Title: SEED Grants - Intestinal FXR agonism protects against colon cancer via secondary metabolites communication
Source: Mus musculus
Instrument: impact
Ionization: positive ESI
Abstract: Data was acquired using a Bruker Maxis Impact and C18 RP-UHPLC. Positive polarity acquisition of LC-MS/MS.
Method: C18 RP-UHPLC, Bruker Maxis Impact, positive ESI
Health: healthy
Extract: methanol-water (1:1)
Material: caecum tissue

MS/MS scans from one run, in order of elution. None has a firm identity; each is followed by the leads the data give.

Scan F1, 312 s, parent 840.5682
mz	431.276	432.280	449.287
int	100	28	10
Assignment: Composition C48H80NaO10+; not identified further. The selected precursor is its M+1 isotope peak. Confidence 0.96.

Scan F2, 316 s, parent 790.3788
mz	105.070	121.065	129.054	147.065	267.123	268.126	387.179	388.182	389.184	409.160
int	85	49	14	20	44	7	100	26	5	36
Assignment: Ion formula probably C44H56NO12+. Another ion of the same compound would help confirm this. Confidence 0.62.
Annotated peaks: 105.070 C8H9+ | 121.065 C8H9O+ | 129.054 C6H9O3+ | 147.065 C6H11O4+ | 267.123 C14H19O5+ | 387.179 C22H27O6+ | 409.160 C31H21O+

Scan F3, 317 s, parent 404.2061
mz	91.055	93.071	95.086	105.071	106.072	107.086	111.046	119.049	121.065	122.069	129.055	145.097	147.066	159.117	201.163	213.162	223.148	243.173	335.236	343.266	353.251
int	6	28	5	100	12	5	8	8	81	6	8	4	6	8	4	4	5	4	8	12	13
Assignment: Ion formula probably C22H30NO6+. This scan alone may not settle the call. Confidence 0.74.
Annotated peaks: 93.071 C7H9+ | 95.086 C7H11+ | 105.071 C8H9+ | 107.086 C8H11+ | 119.049 C8H7O+ | 121.065 C8H9O+ | 129.055 C6H9O3+ | 147.066 C6H11O4+ | 159.117 C12H15+ | 201.163 C15H21+ | 223.148 C17H19+

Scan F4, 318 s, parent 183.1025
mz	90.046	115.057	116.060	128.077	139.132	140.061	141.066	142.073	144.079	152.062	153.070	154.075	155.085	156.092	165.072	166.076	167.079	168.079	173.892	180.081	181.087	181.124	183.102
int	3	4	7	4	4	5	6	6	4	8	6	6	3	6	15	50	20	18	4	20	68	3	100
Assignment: Precursor loses NH3 to 166.076. Small ions: 141.066 C6H9N2O2+.

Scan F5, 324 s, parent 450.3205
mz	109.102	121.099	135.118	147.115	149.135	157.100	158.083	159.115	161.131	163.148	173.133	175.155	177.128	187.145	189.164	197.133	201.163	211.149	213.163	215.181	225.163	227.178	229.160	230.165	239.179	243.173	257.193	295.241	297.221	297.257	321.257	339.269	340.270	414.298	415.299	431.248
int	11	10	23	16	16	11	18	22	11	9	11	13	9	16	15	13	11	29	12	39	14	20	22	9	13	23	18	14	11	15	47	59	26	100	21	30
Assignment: Composition C26H44NO5+; not identified further. This scan alone may not settle the call.

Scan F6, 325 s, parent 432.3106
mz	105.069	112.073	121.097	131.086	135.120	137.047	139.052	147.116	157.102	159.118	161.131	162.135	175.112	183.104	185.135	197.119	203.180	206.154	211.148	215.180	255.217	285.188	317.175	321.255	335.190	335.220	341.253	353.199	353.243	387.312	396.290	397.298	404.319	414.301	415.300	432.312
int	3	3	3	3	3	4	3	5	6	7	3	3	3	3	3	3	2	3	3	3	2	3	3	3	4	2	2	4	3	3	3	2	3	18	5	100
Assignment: Composition C26H42NO4+; not identified further.

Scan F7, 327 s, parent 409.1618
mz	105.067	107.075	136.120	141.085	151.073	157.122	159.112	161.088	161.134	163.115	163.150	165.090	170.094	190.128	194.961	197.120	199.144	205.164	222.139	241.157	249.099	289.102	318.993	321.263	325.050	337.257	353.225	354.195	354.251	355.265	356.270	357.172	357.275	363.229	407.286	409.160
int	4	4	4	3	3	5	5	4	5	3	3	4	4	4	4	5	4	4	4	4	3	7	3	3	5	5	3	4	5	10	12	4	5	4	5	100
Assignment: Ion formula probably C22H26NaO6+. This scan alone may not settle the call.

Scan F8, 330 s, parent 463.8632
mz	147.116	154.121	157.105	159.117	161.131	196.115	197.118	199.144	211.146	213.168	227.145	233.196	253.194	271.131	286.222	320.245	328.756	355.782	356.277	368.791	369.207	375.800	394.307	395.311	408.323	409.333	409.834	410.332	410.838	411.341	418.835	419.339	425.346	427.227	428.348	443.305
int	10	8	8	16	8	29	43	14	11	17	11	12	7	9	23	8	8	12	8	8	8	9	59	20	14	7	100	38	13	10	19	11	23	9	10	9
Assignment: Small ions: 159.117 C12H15+.

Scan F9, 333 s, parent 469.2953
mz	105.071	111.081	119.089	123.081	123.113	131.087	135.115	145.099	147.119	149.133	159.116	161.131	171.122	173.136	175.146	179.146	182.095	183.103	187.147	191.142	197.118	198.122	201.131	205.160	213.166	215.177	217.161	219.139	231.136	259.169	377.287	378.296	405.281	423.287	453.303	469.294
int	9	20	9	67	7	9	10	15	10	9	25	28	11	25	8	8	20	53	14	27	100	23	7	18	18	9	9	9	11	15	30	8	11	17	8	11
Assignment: Ion formula probably C29H41O5+.

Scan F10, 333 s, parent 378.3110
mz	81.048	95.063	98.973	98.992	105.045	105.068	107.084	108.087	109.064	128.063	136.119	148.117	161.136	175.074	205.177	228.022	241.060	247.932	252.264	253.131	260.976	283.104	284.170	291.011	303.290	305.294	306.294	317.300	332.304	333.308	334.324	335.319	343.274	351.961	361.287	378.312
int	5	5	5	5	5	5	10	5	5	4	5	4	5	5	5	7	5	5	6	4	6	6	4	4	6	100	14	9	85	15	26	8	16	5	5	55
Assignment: Precursor loses H2O + NH3 to 343.274. Small ions: 105.045 C6H5N2+.

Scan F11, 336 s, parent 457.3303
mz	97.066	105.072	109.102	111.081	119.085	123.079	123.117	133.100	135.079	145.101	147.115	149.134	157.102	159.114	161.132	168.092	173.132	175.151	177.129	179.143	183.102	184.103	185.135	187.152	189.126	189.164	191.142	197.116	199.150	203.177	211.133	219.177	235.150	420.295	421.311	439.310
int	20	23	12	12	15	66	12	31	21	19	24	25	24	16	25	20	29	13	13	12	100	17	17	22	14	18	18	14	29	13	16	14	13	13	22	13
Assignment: Composition C29H45O4+; not identified further.

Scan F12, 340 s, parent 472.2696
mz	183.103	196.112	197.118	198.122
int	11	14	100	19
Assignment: Ion formula probably C27H38NO6+. This scan alone may not settle the call. Confidence 0.77.
Annotated peaks: 196.112 C14H14N+ | 197.118 C11H17O3+
Chance of each structure for C27H34O6 [M+NH4]+: C=C1CCC2C(C)(CO)C(O)CCC2(C)C1CC=C1C(=O)OCC1OC(=O)c1ccccc1 17% | none of these 83%

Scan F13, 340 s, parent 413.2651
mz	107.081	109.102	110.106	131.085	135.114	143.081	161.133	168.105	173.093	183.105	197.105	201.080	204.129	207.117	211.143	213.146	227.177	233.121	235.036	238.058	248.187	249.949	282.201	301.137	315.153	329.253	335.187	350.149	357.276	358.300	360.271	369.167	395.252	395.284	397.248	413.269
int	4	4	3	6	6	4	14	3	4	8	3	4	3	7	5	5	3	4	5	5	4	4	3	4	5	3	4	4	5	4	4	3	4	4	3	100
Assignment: Composition C24H38NaO4+; not identified further. This scan alone may not settle the call.

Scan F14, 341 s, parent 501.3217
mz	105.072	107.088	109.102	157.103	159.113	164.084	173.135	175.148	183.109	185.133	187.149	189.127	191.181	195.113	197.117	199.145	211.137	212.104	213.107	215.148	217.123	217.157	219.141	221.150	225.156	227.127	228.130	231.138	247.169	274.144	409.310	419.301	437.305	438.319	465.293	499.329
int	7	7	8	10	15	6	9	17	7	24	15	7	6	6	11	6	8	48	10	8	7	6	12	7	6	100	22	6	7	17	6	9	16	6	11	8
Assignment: Ion C30H45O6+, likely [M+H]+ of C30H44O6; structure open. This scan alone may not settle the call. Confidence 0.71.
Annotated peaks: 109.102 C8H13+ | 175.148 C13H19+ | 185.133 C14H17+ | 189.127 C13H17O+ | 197.117 C11H17O3+ | 212.104 C11H16O4+• | 217.123 C14H17O2+ | 227.127 C12H19O4+ | 231.138 C15H19O2+ | 247.169 C16H23O2+ | 409.310 C28H41O2+ loss of C2H4O4 | 437.305 C29H41O3+ loss of CH2O2 + H2O

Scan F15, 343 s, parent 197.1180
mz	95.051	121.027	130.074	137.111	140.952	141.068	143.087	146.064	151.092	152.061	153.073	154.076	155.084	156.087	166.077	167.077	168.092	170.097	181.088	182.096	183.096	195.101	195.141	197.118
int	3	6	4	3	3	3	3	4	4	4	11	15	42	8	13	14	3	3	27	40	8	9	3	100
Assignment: Composition C11H17O3+; not identified further. Possibly formed in the source. Much of the strong signal is not assigned to this ion.

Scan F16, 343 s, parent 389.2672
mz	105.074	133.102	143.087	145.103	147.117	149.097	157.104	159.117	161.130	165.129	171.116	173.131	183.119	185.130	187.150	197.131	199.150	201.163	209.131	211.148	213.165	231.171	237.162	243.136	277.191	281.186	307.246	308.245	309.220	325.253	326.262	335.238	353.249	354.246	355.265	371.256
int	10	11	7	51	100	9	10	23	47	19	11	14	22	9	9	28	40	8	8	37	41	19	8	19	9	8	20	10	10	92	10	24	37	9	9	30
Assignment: Composition C24H37O4+; not identified further. This scan alone may not settle the call. Confidence 0.95.
Annotated peaks: 133.102 C10H13+ | 147.117 C11H15+ | 149.097 C10H13O+ | 159.117 C12H15+ | 171.116 C13H15+ | 211.148 C16H19+ | 213.165 C16H21+ | 325.253 C23H33O+ loss of CH2O2 + H2O | 326.262 C23H34O+• | 335.238 C24H31O+ loss of 3 H2O | 353.249 C24H33O2+ loss of 2 H2O
Chance of each structure: 3,12-Diketocholanic acid, CC(CCC(=O)O)C1CCC2C3CCC4CC(=O)CCC4(C)C3CC(=O)C12C as [M+H]+ 23% | 9(11),(5beta)-Cholenic acid-3alpha-ol-12-one, CC(CCC(=O)O)C1CCC2C3CCC4CC(O)CCC4(C)C3=CC(=O)C12C as [M+H]+ 8% | 3-alpha-7-beta-12-keto, CC(CCC(=O)O)C1CCC2C3C(O)CC4CC(O)CCC4(C)C3CC(=O)C12C as [M+H-H2O]+ 4% | 3alpha-Hydroxy-12-oxo-5beta-chol-7-en-24-oic Acid, CC(CCC(=O)O)C1CCC2C3=CCC4CC(O)CCC4(C)C3CC(=O)C21C as [M+H]+ 3% | 7-Ketodeoxycholic acid, CC(CCC(=O)O)C1CCC2C3C(=O)CC4CC(O)CCC4(C)C3CC(O)C12C as [M+H-H2O]+ 3% | none of these 59%
